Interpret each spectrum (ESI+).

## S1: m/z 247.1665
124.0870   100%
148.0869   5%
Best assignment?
Best ion formula, uncertain: C12H19N6+. Estimated probability 0.76. RT = 418 s.
Peak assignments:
  124.0870 = C6H10N3+
  148.0869 = C8H10N3+ (C4H9N3 lost)

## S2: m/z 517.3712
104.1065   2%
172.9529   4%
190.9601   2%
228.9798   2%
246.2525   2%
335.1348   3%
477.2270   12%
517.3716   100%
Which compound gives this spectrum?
Ion formula C26H54NaO8+; adduct and structure open. This ion alone may not settle the call. RT = 417 s

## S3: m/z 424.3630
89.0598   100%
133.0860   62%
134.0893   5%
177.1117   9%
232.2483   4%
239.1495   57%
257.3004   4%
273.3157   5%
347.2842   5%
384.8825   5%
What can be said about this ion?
[M+NH4]+ of C22H46O6; probably Laureth-5, CCCCCCCCCCCCOCCOCCOCCOCCOCCO or a near isomer. Likely class: Organooxygen compounds. Estimated probability 0.76. RT = 419 s.
Peak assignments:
  239.1495 = C10H23O6+
Structure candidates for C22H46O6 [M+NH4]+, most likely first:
  Laureth-5, CCCCCCCCCCCCOCCOCCOCCOCCOCCO, p=0.48
  CCCCCCCCCCC(C)OCCOCCOCCOCCOCCO, p=0.17
  CCCCCCCCCC(CC)OCCOCCOCCOCCOCCO, p=0.09
  CCCCCCCC(CCCC)OCCOCCOCCOCCOCCO, p=0.04
  not listed, p=0.22

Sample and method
Organism or sample type: Mus musculus
Acquired on: Q Exactive
Extract: methanol-water (1:1)
Method: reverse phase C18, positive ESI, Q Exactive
Data set: ABX 3D Mouse Plates 1-16
Tags: 3DMouse
